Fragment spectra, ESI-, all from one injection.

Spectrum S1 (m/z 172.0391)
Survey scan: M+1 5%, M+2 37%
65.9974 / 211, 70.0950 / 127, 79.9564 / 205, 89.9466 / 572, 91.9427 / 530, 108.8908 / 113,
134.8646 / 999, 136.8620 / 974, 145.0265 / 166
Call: Reads as inorganic or metal-containing ion. (p = 0.80). RT = 740 s CE 30.

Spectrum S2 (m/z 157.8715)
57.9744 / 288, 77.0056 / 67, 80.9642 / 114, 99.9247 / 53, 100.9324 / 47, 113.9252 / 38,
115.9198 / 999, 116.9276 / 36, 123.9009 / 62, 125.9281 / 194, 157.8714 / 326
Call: Reads as inorganic or metal-containing ion. (p = 0.80) The spectrum may be mixed. RT = 740 s CE 30.

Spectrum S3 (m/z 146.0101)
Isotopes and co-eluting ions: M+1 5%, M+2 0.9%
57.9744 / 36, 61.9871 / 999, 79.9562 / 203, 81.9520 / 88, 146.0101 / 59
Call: Reads as inorganic or metal-containing ion. (p = 0.80). RT = 741 s CE 30.

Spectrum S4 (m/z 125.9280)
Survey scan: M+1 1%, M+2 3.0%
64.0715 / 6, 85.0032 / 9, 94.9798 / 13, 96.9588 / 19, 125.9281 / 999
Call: Reads as inorganic or metal-containing ion. A better scan would help confirm this. (p = 0.78). RT = 741 s CE 30.

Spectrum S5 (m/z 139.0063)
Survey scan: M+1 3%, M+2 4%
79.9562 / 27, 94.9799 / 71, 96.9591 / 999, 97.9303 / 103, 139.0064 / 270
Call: Likely formula C3H8O4S ([M-H]-, ion C3H7O4S-). RT = 741 s CE 30.

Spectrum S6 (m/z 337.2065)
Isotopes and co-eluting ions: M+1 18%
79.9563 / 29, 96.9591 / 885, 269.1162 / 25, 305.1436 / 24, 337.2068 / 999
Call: Composition C16H33O5S-; not identified further. A better scan would help confirm this. RT = 742 s CE 30.

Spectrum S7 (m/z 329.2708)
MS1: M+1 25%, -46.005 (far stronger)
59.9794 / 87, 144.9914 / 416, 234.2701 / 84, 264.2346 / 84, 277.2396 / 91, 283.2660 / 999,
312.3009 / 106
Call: Tentative composition C19H37O4-. Likely class: Fatty Acyls. (p = 0.71). RT = 743 s CE 30.
Peak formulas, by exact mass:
- 283.2660 C18H35O2- loss of CH2O2
- 277.2396 C15H33O4- loss of C4H4

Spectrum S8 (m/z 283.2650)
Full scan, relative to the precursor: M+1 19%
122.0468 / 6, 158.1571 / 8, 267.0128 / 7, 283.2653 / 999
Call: Tentative composition C18H35O2-. RT = 745 s CE 30.

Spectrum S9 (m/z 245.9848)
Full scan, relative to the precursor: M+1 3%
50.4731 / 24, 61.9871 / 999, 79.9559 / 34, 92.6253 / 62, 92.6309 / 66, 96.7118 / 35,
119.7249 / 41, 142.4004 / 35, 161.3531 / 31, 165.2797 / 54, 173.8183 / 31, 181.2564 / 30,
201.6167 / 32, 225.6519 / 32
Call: Reads as inorganic or metal-containing ion. A better scan would help confirm this. (p = 0.78). RT = 745 s CE 30.

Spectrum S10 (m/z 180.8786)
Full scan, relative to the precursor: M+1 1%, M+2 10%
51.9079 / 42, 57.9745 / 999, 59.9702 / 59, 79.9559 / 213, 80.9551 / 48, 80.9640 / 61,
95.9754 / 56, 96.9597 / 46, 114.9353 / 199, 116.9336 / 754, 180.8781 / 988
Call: Reads as inorganic or metal-containing ion. (p = 0.80). RT = 748 s CE 30.

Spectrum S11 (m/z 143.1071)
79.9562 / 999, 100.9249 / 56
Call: Reads as inorganic or metal-containing ion. (p = 0.80) The spectrum may be mixed. RT = 751 s CE 30.

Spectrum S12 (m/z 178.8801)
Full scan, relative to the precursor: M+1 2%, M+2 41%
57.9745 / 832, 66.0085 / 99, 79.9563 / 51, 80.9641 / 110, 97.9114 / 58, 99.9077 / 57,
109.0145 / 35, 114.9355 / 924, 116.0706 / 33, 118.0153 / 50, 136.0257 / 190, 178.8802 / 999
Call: Reads as inorganic or metal-containing ion. (p = 0.80). RT = 752 s CE 30.

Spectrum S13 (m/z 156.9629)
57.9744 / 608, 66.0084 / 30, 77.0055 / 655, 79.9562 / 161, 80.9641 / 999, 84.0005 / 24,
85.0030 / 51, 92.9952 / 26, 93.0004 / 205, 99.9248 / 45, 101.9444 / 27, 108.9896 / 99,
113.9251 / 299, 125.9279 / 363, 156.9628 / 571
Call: Reads as inorganic or metal-containing ion. (p = 0.80). RT = 753 s CE 30.

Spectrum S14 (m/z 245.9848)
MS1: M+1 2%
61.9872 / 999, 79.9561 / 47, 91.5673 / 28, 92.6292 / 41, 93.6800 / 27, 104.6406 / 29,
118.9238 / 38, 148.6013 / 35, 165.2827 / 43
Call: Reads as inorganic or metal-containing ion. (p = 0.80). RT = 753 s CE 30.

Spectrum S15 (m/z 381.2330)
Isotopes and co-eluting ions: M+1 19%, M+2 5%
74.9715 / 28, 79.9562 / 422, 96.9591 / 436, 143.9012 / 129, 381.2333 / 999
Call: Composition C18H37O6S-; not identified further. A better scan would help confirm this. RT = 753 s CE 30.

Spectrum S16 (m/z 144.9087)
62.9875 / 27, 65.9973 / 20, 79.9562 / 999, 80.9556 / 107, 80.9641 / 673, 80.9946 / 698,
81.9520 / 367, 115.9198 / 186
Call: Reads as inorganic or metal-containing ion. (p = 0.80) The spectrum may be mixed. RT = 757 s CE 30.

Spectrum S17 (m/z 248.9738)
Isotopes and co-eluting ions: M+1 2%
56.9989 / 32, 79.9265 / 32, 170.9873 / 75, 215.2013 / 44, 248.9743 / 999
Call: Reads as inorganic or metal-containing ion. A better scan would help confirm this. (p = 0.78). RT = 759 s CE 30.

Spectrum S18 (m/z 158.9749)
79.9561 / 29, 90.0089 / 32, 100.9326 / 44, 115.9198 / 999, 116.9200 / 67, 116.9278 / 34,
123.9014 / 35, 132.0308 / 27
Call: Reads as inorganic or metal-containing ion. (p = 0.80) The spectrum may be mixed. RT = 762 s CE 30.

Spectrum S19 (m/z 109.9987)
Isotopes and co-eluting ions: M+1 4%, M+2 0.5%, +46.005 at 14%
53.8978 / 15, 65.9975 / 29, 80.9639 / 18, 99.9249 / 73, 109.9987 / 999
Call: Reads as inorganic or metal-containing ion. (p = 0.65). RT = 768 s CE 30.

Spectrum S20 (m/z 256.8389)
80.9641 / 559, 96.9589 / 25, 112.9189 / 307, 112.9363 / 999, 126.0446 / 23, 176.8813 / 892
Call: Reads as inorganic or metal-containing ion. (p = 0.80). RT = 768 s CE 30.

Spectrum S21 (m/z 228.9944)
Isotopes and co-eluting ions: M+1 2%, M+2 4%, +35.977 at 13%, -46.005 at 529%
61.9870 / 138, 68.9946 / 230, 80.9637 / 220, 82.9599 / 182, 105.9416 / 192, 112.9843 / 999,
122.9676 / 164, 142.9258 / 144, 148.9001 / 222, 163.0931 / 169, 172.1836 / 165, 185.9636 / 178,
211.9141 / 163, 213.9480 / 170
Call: Reads as inorganic or metal-containing ion. (p = 0.65). RT = 769 s CE 30.

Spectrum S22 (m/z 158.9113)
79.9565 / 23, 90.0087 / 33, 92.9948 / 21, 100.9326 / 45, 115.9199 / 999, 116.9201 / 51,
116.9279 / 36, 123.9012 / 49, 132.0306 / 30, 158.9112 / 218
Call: Reads as inorganic or metal-containing ion. (p = 0.80) The spectrum may be mixed. RT = 770 s CE 30.

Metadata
Species: Homo sapiens
Instrument: Thermo Q Exactive Orbitrap
Time: 24 h
Strain: 5637 bladder cancer cell line
Material: cultured cells
Treatment: normoxia (control)
Method: negative mode, reversed phase
Sample: sample source: 5637 cells
Dataset: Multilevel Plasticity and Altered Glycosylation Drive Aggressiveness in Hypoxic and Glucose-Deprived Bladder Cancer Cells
